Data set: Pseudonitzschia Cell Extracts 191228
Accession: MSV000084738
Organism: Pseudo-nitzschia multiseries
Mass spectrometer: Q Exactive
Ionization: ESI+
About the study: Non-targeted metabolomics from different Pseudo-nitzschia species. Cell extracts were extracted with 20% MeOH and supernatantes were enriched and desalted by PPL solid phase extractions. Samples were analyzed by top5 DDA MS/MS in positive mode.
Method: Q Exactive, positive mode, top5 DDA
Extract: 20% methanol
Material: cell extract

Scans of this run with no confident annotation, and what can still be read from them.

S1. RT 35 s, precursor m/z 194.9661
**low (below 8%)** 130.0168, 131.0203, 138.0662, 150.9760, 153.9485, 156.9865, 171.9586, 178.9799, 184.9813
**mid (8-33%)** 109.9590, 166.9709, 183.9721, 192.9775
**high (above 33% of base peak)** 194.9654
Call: Reads as inorganic or metal-containing ion.

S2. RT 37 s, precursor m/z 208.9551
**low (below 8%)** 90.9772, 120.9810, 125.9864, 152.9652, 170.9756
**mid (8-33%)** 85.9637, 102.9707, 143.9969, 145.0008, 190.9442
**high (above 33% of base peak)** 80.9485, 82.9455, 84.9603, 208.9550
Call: Reads as inorganic or metal-containing ion.

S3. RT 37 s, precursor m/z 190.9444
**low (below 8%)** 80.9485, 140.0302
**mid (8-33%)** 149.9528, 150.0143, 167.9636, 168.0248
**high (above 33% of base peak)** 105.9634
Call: Reads as inorganic or metal-containing ion.

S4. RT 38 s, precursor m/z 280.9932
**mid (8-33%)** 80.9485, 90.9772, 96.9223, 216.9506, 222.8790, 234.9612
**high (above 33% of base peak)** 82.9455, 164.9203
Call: Reads as inorganic or metal-containing ion.

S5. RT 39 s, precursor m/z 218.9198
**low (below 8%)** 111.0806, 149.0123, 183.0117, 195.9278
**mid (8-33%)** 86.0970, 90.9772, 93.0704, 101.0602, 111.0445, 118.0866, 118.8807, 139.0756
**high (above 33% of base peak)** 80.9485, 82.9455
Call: Unknown.

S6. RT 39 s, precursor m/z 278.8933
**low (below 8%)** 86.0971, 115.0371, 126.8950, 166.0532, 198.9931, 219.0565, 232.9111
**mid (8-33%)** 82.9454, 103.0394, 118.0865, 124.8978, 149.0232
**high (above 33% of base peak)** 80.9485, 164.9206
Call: No annotation.

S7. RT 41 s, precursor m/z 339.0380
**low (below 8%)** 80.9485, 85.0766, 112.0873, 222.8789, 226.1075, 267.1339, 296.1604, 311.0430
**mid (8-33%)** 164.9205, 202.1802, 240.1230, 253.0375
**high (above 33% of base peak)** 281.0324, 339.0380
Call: Losses from the precursor: CO to 311.0430, C3H2O3 to 253.0375. Small ions: 112.0873 C5H10N3+, 85.0766 C4H9N2+.

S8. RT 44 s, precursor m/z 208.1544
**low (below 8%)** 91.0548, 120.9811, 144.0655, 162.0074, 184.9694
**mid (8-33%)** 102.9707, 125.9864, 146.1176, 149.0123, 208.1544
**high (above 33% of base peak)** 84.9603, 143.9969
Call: Best ion formula, uncertain: C9H22NO4+. This scan alone may not settle the call. Some main peaks are unassigned, so the spectrum may be mixed.

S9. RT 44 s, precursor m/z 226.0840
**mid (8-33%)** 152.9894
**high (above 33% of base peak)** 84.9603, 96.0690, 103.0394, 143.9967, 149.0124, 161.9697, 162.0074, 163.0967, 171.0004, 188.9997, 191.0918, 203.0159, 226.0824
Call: Small ions: 163.0967 C7H15O4+, 103.0394 C4H7O3+.

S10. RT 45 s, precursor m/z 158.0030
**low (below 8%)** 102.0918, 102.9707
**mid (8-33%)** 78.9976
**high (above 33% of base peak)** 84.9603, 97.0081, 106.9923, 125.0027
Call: Likely calcium adduct ion: CaC6H4N3+.

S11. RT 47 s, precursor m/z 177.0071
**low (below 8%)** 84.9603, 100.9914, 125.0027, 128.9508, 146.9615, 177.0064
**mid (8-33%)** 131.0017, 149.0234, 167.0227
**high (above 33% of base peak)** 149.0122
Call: Reads as metal adduct ion.

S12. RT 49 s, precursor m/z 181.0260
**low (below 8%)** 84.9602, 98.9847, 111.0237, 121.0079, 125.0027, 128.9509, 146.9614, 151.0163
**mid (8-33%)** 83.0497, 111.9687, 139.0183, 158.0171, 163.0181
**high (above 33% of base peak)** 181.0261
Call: Losses from the precursor: CH2O to 151.0163, H3PO4 to 83.0497. Best ion formula, uncertain: C5H10O5P+. The call may need more than this one scan.

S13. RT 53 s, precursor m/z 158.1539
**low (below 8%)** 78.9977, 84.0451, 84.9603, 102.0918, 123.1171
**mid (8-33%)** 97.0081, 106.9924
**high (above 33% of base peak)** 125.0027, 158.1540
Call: Losses from the precursor: C4H8 to 102.0918. Best ion formula, uncertain: C9H20NO+. The call may need more than this one scan. Some main peaks are unassigned, so the spectrum may be mixed.

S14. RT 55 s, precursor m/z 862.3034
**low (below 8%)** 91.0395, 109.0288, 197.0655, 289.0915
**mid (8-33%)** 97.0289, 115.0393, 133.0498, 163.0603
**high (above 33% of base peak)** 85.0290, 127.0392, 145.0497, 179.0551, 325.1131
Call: Fragment formulas: 145.0497 C6H9O4+, 85.0290 C4H5O2+. Best ion formula, uncertain: C30H56NO27+.

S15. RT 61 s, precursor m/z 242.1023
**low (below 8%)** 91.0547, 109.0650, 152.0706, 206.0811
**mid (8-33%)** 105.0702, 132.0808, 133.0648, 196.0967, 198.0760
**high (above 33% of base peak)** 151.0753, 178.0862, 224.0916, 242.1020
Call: Losses from the precursor: H2O to 224.0916, CH2O2 to 196.0967, CH2O2 + H2O to 178.0862. Peaks explained: 224.0916 C11H14NO4+, 151.0753 C9H11O2+. [M+H]+ of C11H15NO5; best candidate, uncertain: CC(=CC=O)C1CNC(C(=O)O)C1CC(=O)O. Class: Carboxylic acids and derivatives.
Ranked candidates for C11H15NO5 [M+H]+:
CC(=CC=O)C1CNC(C(=O)O)C1CC(=O)O, p=0.51
none of these, p=0.49

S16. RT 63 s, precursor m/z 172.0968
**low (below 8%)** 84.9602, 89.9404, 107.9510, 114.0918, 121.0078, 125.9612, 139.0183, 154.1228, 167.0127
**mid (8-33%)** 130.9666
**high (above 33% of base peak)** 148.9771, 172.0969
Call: Composition C8H14NO3+; not identified further. This ion alone may not settle the call.

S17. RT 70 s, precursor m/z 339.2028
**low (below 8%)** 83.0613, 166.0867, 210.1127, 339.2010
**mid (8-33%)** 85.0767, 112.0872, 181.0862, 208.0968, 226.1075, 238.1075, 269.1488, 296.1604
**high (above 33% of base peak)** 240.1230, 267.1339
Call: Small ions: 166.0867 C9H12NO2+, 112.0872 C5H10N3+, 85.0767 C4H9N2+. Formula candidates: C16H27N4O4+ (score 0.45, explains 80%).

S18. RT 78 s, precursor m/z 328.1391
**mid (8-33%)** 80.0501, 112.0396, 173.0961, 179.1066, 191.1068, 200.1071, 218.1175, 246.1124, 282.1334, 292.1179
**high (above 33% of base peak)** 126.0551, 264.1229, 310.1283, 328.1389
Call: Losses from the precursor: H2O to 310.1283, CH2O2 to 282.1334, CH2O2 + H2O to 264.1229. Main product ions: 264.1229 C14H18NO4+, 126.0551 C6H8NO2+. C15H22NO7+; most likely C15H21NO7 as [M+H]+. No structure assigned.
Ranked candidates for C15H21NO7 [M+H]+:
CC(=CC1OC(=O)C(C)C1O)C1CNC(C(=O)O)C1CC(=O)O, p=0.12
CC(=CCC(=O)C(C)C(=O)O)C1CNC(C(=O)O)C1CC(=O)O, p=0.05
none of these, p=0.83

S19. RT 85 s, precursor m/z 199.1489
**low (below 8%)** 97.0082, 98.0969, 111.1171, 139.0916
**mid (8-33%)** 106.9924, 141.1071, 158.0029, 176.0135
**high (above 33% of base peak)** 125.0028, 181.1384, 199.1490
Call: Losses from the precursor: H2O to 181.1384.

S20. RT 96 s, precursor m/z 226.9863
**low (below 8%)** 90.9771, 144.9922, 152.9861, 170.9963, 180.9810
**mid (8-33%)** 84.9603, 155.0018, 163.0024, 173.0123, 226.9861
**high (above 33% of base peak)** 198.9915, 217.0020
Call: Reads as metal adduct ion.

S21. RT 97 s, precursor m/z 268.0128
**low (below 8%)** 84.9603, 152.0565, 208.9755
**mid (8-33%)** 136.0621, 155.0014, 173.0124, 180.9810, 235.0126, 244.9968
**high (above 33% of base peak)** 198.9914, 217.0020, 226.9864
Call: Formula candidates: C7H10NO8S+ (score 0.24, explains 62%).

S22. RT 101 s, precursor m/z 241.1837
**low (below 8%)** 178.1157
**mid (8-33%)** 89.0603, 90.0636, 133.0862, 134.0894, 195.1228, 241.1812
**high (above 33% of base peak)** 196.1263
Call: Losses from the precursor: C2H7N to 196.1263. Composition C10H26NO5+; not identified further. What was isolated is the M+1 isotope of that ion.

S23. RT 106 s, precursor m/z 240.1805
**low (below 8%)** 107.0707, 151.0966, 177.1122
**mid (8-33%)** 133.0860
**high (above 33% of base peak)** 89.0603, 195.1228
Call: Losses from the precursor: C2H7N to 195.1228. Fragments: 195.1228 C8H19O5+, 89.0603 C4H9O2+. Likely 3,6,9,12-Tetraoxatetradecan-1-ol, CCOCCOCCOCCOCCO (C10H22O5, [M+NH4]+).
Ranked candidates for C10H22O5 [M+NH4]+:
3,6,9,12-Tetraoxatetradecan-1-ol, CCOCCOCCOCCOCCO, p=0.73
none of these, p=0.27

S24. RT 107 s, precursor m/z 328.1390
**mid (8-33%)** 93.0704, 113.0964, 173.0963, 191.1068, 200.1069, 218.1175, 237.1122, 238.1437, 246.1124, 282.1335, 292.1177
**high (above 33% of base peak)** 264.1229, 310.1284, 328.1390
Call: Losses from the precursor: H2O to 310.1284, 2 H2O to 292.1177, CH2O2 to 282.1335, CH2O2 + H2O to 264.1229. Fragments: 264.1229 C14H18NO4+, 246.1124 C14H16NO3+, 218.1175 C13H16NO2+. C15H22NO7+; most likely C15H21NO7 as [M+H]+. No structure assigned.
Ranked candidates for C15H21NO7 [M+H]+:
CC(=CC1OC(=O)C(C)C1O)C1CNC(C(=O)O)C1CC(=O)O, p=0.12
CC(=CCC(=O)C(C)C(=O)O)C1CNC(C(=O)O)C1CC(=O)O, p=0.05
none of these, p=0.83

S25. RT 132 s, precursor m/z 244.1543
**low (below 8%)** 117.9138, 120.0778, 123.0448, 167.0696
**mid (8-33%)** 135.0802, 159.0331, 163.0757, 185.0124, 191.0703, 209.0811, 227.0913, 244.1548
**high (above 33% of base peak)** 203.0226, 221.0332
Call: Best ion formula, uncertain: C12H22NO4+. The call may need more than this one scan. Some main peaks are unassigned, so the spectrum may be mixed.

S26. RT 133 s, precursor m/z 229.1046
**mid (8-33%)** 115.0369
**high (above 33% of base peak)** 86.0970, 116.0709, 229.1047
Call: Small ions: 86.0970 C5H12N+. Often a marker: 86.0970 (leucine or isoleucine immonium); isomers are possible.

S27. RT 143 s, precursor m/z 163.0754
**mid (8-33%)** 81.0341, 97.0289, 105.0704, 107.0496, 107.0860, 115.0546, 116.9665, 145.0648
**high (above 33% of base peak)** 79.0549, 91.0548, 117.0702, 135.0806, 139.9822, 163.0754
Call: Losses from the precursor: H2O to 145.0648, CO to 135.0806, CH2O2 to 117.0702. Peaks explained: 135.0806 C9H11O+, 117.0702 C9H9+. Composition C10H11O2+; not identified further.

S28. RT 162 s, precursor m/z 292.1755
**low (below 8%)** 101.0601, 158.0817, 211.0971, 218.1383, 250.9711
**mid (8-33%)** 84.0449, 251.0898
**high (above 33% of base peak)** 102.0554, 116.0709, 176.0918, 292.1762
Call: Fragments: 176.0918 C7H14NO4+, 116.0709 C5H10NO2+, 102.0554 C4H8NO2+, 84.0449 C4H6NO+. Best ion formula, uncertain: C13H26NO6+.

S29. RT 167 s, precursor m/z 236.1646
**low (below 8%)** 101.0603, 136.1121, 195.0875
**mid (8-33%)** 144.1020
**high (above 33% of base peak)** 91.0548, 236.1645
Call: Main product ions: 144.1020 C7H14NO2+, 136.1121 C9H14N+, 101.0603 C5H9O2+, 91.0548 C7H7+. C14H22NO2+; most likely C14H22NO2 as [M]+. No structure assigned.
Ranked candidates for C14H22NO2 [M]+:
C[N+](C)(CCCCC(=O)O)Cc1ccccc1 (in silico), p=0.17
none of these, p=0.83
